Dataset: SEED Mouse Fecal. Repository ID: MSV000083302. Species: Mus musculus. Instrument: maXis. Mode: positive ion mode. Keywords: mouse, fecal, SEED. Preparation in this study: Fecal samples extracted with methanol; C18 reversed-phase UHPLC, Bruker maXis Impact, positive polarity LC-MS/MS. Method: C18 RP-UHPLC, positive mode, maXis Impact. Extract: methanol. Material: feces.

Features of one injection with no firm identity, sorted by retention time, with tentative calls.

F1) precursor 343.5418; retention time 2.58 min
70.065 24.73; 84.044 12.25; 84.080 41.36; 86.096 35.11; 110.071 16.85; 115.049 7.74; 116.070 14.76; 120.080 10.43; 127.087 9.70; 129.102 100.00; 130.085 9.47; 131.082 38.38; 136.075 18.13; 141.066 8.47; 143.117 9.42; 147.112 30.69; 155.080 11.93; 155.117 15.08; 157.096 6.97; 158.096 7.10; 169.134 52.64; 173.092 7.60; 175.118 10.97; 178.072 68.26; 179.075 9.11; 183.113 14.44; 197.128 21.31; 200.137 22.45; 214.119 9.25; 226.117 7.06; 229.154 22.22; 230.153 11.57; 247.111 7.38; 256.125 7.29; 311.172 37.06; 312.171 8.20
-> Fragments with one fitting formula: 116.070 C5H10NO2+, 86.096 C5H12N+, 84.080 C5H10N+, 84.044 C4H6NO+, 70.065 C4H8N+.

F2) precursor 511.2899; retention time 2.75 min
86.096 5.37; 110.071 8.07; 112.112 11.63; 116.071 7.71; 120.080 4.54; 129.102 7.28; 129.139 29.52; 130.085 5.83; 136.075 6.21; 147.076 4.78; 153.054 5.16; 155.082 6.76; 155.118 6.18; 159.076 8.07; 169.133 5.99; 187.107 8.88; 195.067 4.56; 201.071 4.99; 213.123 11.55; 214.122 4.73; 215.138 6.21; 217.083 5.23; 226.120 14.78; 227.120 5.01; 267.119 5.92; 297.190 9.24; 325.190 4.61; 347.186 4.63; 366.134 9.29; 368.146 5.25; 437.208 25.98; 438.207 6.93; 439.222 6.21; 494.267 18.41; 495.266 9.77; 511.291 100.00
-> Ion formula probably C28H39N4O5+. Another ion of the same compound would help confirm this. (p = 0.53).
Peaks: 86.096 C5H12N+; 110.071 C5H8N3+; 112.112 C7H14N+; 116.071 C5H10NO2+; 120.080 C8H10N+; 129.102 C6H13N2O+; 129.139 C7H17N2+; 130.085 C6H12NO2+; 136.075 C8H10NO+; 147.076 C5H11N2O3+; 153.054 C8H9O3+; 155.082 C7H11N2O2+; 155.118 C8H15N2O+; 159.076 C6H11N2O3+; 169.133 C9H17N2O+; 187.107 C8H15N2O3+; 201.071 C16H9+; 213.123 C10H17N2O3+; 214.122 C14H16NO+; 215.138 C10H19N2O3+; 297.190 C14H25N4O3+; 325.190 C20H25N2O2+ (loss of C8H14N2O3); 366.134 C21H20NO5+ (loss of C7H19N3); 368.146 C21H22NO5+ (loss of C7H17N3); 437.208 C25H29N2O5+ (loss of C3H10N2); 439.222 C25H31N2O5+ (loss of C3H8N2); 494.267 C28H36N3O5+ (loss of NH3); 511.291 precursor

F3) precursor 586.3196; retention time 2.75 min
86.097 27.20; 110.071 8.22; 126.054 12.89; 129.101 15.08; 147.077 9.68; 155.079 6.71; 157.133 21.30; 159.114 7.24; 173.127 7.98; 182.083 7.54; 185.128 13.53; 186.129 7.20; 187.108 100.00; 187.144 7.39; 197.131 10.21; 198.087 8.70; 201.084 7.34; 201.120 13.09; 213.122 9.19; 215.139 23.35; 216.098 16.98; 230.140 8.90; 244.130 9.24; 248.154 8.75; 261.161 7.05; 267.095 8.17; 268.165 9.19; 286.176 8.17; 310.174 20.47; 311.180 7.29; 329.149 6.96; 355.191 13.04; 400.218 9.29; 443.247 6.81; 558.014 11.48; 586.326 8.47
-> Ion C25H44N7O9+, likely [M+H]+ of C25H43N7O9; structure open. A better scan would help confirm this. (p = 0.80).
Peaks: 86.097 C5H12N+; 110.071 C5H8N3+; 126.054 C6H8NO2+; 129.101 C6H13N2O+; 147.077 C5H11N2O3+; 157.133 C8H17N2O+; 173.127 C8H17N2O2+; 185.128 C9H17N2O2+; 187.108 C8H15N2O3+; 187.144 C9H19N2O2+; 197.131 C15H17+; 198.087 C8H12N3O3+; 213.122 C10H17N2O3+; 215.139 C10H19N2O3+; 268.165 C13H22N3O3+; 400.218 C17H30N5O6+ (loss of C8H14N2O3)

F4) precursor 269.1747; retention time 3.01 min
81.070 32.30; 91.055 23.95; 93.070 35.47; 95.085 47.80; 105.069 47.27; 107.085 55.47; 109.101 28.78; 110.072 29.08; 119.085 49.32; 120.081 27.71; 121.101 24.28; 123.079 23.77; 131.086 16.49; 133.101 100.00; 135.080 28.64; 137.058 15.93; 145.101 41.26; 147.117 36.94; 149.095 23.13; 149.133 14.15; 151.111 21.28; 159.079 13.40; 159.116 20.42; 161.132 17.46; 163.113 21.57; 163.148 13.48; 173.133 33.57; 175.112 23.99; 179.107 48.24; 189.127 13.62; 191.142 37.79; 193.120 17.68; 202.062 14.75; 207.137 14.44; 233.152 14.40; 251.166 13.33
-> Precursor loses 2 H2O to 233.152. Fragments with one fitting formula: 163.148 C12H19+, 149.133 C11H17+, 147.117 C11H15+, 133.101 C10H13+, 121.101 C9H13+, 120.081 C8H10N+, 105.069 C8H9+, 95.085 C7H11+, 93.070 C7H9+, 91.055 C7H7+, 81.070 C6H9+.

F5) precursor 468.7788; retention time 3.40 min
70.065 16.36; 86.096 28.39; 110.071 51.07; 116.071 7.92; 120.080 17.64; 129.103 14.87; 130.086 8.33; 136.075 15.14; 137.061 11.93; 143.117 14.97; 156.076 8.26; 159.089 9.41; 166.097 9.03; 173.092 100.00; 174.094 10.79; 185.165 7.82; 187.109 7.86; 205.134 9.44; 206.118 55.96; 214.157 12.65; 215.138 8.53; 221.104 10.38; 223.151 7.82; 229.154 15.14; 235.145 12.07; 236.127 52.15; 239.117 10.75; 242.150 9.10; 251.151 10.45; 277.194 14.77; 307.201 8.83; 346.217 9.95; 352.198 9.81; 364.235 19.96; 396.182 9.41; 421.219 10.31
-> Fragments with one fitting formula: 129.103 C6H13N2O+, 120.080 C8H10N+, 116.071 C5H10NO2+, 86.096 C5H12N+, 70.065 C4H8N+.

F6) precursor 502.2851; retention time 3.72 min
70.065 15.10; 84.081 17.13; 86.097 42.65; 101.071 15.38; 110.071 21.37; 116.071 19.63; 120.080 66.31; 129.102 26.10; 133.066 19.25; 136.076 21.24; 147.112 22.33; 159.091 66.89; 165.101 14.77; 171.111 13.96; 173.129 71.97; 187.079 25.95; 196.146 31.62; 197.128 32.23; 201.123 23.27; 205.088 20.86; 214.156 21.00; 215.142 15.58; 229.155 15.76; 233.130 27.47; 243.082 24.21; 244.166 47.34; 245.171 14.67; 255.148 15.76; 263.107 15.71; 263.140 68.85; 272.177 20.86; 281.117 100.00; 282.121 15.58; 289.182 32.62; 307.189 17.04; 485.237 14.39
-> Fragments with one fitting formula: 136.076 C8H10NO+, 116.071 C5H10NO2+, 101.071 C4H9N2O+, 86.097 C5H12N+, 84.081 C5H10N+, 70.065 C4H8N+.

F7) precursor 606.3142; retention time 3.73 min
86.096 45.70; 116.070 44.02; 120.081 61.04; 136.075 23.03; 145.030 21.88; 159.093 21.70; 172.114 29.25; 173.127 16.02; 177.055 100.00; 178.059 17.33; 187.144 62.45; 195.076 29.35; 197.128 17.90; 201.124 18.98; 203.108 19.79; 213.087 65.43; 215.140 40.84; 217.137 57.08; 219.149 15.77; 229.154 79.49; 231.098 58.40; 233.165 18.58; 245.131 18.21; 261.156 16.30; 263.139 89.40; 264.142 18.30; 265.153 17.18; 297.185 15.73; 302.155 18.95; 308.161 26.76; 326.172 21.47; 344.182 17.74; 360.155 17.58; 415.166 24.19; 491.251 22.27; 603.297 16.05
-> Fragments with one fitting formula: 120.081 C8H10N+, 116.070 C5H10NO2+, 86.096 C5H12N+.

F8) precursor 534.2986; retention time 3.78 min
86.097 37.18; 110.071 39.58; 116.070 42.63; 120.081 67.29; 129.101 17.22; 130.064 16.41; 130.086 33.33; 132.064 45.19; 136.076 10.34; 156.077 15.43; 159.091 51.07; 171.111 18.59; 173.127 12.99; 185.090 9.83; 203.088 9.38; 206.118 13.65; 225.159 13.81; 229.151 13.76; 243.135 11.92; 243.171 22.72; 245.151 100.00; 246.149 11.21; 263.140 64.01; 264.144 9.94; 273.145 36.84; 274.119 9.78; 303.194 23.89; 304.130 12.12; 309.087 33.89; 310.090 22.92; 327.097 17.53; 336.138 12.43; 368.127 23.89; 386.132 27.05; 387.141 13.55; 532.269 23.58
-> Fragments with one fitting formula: 132.064 C5H10NO3+, 120.081 C8H10N+, 116.070 C5H10NO2+, 86.097 C5H12N+.

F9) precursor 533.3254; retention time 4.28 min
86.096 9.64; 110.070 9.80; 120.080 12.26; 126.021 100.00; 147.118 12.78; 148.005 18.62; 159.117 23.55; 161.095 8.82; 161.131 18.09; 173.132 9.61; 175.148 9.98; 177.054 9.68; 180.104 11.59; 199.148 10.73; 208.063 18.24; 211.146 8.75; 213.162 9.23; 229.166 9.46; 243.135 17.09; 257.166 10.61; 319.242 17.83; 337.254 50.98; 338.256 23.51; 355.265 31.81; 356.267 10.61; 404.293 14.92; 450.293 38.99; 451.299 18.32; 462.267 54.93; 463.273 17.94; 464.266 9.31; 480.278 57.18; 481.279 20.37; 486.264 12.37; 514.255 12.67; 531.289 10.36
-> Likely taurohyocholic acid, CC(CCC(=O)NCCS(=O)(=O)O)C1CCC2C3C(O)C(O)C4CC(O)CCC4(C)C3CCC12C or a close isomer (C26H45NO7S, [M+NH4]+). Class: Steroids and steroid derivatives. (p = 0.78).
Peaks: 86.096 C5H12N+; 120.080 C8H10N+; 126.021 C2H8NO3S+; 147.118 C11H15+; 148.005 C4H6NO3S+; 159.117 C12H15+; 161.095 C11H13O+; 161.131 C12H17+; 173.132 C13H17+; 175.148 C13H19+; 177.054 C10H9O3+; 180.104 C7H18NO2S+; 199.148 C15H19+; 208.063 C7H14NO4S+; 213.162 C16H21+; 243.135 C11H19N2O4+; 462.267 C26H40NO4S+ (loss of H9NO3); 463.273 C23H43O7S+ (loss of C3H6N2); 464.266 C22H42NO7S+ (loss of C4H7N); 480.278 C26H42NO5S+ (loss of 2 H2O + NH3)
Ranked candidates for C26H45NO7S [M+NH4]+: 0.40 taurohyocholic acid, CC(CCC(=O)NCCS(=O)(=O)O)C1CCC2C3C(O)C(O)C4CC(O)CCC4(C)C3CCC12C; 0.14 CC(CCC(=O)NCCS(=O)(=O)O)C1CCC2C3(O)CCC4CC(O)CCC4(C)C3CC(O)C12C; 0.46 other

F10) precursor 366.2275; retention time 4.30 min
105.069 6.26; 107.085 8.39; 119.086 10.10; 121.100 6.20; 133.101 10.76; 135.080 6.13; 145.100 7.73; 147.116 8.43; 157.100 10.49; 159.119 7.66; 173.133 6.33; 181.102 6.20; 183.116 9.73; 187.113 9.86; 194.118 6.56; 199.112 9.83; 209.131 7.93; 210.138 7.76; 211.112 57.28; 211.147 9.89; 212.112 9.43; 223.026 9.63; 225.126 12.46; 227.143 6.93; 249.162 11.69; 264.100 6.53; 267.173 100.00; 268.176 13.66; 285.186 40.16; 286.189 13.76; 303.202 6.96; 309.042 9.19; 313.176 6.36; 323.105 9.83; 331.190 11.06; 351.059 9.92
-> Ion C20H32NO5+, likely [M+NH4]+ of C20H28O5; structure open. (p = 0.80).
Peaks: 105.069 C8H9+; 107.085 C8H11+; 119.086 C9H11+; 121.100 C9H13+; 133.101 C10H13+; 135.080 C9H11O+; 145.100 C11H13+; 147.116 C11H15+; 157.100 C12H13+; 173.133 C13H17+ (loss of C7H15NO5); 181.102 C14H13+ (loss of C6H19NO5); 183.116 C14H15+ (loss of C6H17NO5); 187.113 C13H15O+ (loss of C7H17NO4); 194.118 C11H16NO2+ (loss of C9H16O3); 199.112 C14H15O+ (loss of C6H17NO4); 249.162 C19H21+ (loss of CH11NO5); 267.173 C19H23O+ (loss of CH9NO4); 285.186 C19H25O2+ (loss of CH7NO3); 331.190 C20H27O4+ (loss of H2O + NH3)
Ranked candidates for C20H28O5 [M+NH4]+: 0.08 CC(CO)c1cc2c(cc1O)C1(C)C(O)CCC(C)(C(=O)O)C1CC2; 0.04 CC(O)(CO)c1ccc2c(c1)C(O)CC1C(C)(C(=O)O)CCCC21C (in silico); 0.88 other

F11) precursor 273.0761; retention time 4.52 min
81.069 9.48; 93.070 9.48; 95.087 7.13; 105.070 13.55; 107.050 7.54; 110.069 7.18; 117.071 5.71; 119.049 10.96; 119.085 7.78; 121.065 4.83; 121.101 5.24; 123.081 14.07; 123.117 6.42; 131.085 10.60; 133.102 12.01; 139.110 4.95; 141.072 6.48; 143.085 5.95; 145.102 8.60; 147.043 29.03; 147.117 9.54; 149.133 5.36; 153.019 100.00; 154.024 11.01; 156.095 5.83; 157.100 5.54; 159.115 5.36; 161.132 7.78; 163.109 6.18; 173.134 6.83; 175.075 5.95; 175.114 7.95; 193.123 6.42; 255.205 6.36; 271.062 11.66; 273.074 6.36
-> Likely naringenin, O=C1CC(c2ccc(O)cc2)Oc2cc(O)cc(O)c21 or a close isomer (C15H12O5, [M+H]+). (p = 0.83).
Peaks: 93.070 C7H9+ (loss of C8H4O5); 105.070 C8H9+ (loss of C7H4O5); 107.050 C7H7O+ (loss of C8H6O4); 117.071 C9H9+ (loss of C6H4O5); 119.049 C8H7O+ (loss of C7H6O4); 121.065 C8H9O+ (loss of C7H4O4); 143.085 C11H11+ (loss of C4H2O5); 147.043 C9H7O2+ (loss of C6H6O3); 153.019 C7H5O4+ (loss of C8H8O); 157.100 C12H13+ (loss of C3O5); 175.075 C11H11O2+ (loss of C4H2O3); 273.074 precursor
Ranked candidates for C15H12O5 [M+H]+: 0.20 naringenin, O=C1CC(c2ccc(O)cc2)Oc2cc(O)cc(O)c21; 0.10 Naringenin chalcone, O=C(C=Cc1ccc(O)cc1)c1c(O)cc(O)cc1O; 0.70 other

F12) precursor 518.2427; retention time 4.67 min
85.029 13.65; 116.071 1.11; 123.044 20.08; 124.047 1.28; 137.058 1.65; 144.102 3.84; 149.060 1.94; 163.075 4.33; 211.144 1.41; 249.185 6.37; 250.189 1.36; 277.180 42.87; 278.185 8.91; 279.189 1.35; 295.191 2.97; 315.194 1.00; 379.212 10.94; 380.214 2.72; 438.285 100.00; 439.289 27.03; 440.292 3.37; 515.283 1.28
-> Ion C24H40NO9S+, likely [M+H]+ of C24H39NO9S; structure open. (p = 0.82).
Peaks: 85.029 C4H5O2+; 123.044 C7H7O2+; 163.075 C10H11O2+; 249.185 C16H25O2+; 438.285 C24H40NO6+ (loss of SO3)
Ranked candidates for C24H39NO9S [M+H]+: 0.22 C[N+](C)(C)CC(CC(=O)[O-])OC(=O)CCCCCCCCCCc1cc(O)cc(OS(=O)(=O)O)c1 (in silico); 0.78 other

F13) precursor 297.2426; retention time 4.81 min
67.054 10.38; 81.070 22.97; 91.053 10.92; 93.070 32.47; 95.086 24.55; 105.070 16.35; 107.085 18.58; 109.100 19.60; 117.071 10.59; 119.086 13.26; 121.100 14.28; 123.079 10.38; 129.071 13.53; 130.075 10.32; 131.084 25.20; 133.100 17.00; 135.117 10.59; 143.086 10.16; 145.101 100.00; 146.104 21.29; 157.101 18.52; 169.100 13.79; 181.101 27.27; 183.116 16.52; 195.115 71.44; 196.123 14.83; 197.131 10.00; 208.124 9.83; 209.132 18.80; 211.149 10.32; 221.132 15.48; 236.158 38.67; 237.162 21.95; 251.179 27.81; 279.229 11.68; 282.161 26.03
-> Ion formula probably C18H33O3+. Another ion of the same compound would help confirm this. (p = 0.69).
Peaks: 67.054 C5H7+; 81.070 C6H9+; 91.053 C7H7+; 93.070 C7H9+; 95.086 C7H11+; 105.070 C8H9+ (loss of C10H24O3); 107.085 C8H11+ (loss of C10H22O3); 109.100 C8H13+ (loss of C10H20O3); 117.071 C9H9+ (loss of C9H24O3); 119.086 C9H11+ (loss of C9H22O3); 121.100 C9H13+ (loss of C9H20O3); 123.079 C8H11O+ (loss of C10H22O2); 129.071 C10H9+ (loss of C8H24O3); 131.084 C10H11+ (loss of C8H22O3); 133.100 C10H13+ (loss of C8H20O3); 135.117 C10H15+ (loss of C8H18O3); 143.086 C11H11+ (loss of C7H22O3); 145.101 C11H13+ (loss of C7H20O3); 157.101 C12H13+ (loss of C6H20O3); 279.229 C18H31O2+ (loss of H2O)

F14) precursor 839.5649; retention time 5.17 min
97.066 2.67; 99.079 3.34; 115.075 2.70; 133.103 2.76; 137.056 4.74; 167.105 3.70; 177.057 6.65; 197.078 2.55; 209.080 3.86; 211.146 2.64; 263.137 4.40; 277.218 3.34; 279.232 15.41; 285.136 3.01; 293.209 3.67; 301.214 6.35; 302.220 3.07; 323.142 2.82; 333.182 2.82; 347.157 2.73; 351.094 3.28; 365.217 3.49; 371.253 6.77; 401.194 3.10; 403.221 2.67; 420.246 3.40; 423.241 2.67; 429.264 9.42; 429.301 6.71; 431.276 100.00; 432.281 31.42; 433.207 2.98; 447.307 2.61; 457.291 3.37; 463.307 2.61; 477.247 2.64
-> Ion formula probably C48H80NaO10+. (p = 0.85).
Peaks: 137.056 C6H10NaO2+; 279.232 C18H31O2+; 371.253 C22H36NaO3+; 429.264 C26H37O5+; 429.301 C27H41O4+

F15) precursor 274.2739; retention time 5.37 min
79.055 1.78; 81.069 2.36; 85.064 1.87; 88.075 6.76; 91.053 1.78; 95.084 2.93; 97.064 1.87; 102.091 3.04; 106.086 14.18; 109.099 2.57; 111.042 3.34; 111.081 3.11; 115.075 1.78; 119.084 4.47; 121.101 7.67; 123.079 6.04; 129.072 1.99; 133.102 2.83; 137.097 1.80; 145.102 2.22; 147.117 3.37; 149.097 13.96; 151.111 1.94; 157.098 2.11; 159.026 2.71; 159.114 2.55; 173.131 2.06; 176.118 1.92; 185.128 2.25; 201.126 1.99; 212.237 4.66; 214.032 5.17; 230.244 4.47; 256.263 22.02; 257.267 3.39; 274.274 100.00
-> Ion C16H36NO2+, likely [M+H]+ of C16H35NO2; structure open. (p = 0.84).
Peaks: 79.055 C6H7+ (loss of C10H29NO2); 81.069 C6H9+ (loss of C10H27NO2); 85.064 C5H9O+ (loss of C11H27NO); 88.075 C4H10NO+ (loss of C12H26O); 95.084 C7H11+ (loss of C9H25NO2); 97.064 C6H9O+ (loss of C10H27NO); 102.091 C5H12NO+ (loss of C11H24O); 106.086 C4H12NO2+ (loss of C12H24); 111.081 C7H11O+ (loss of C9H25NO); 115.075 C6H11O2+ (loss of C10H25N); 121.101 C9H13+ (loss of C7H23NO2); 212.237 C14H30N+ (loss of C2H6O2); 256.263 C16H34NO+ (loss of H2O); 274.274 precursor
Ranked candidates: 0.48 Lauryldiethanolamine, CCCCCCCCCCCCN(CCO)CCO as [M+H]+; 0.11 Palmitic acid, CCCCCCCCCCCCCCCC(=O)O as [M+NH4]+; 0.41 other

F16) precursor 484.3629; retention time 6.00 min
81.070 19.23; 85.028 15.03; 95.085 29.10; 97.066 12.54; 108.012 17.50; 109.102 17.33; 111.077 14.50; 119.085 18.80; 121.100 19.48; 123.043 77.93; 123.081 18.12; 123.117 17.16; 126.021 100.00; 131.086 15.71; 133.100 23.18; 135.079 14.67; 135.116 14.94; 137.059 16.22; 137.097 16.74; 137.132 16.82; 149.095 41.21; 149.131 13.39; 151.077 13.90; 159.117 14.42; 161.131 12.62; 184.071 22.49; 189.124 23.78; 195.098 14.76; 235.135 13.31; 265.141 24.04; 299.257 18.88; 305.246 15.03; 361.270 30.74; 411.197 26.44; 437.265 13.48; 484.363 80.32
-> Ion formula probably C27H50NO6+. This spectrum alone may not be enough to confirm it. (p = 0.59).
Peaks: 81.070 C6H9+; 85.028 C4H5O2+; 95.085 C7H11+; 119.085 C9H11+; 121.100 C9H13+; 123.043 C7H7O2+; 123.081 C8H11O+; 123.117 C9H15+; 131.086 C10H11+; 133.100 C10H13+; 135.079 C9H11O+; 135.116 C10H15+; 137.059 C8H9O2+; 137.097 C9H13O+; 137.132 C10H17+; 149.095 C10H13O+; 149.131 C11H17+; 159.117 C12H15+; 161.131 C12H17+; 265.141 C15H21O4+; 299.257 C18H35O3+ (loss of C9H15NO3); 305.246 C20H33O2+ (loss of C7H17NO4); 484.363 precursor
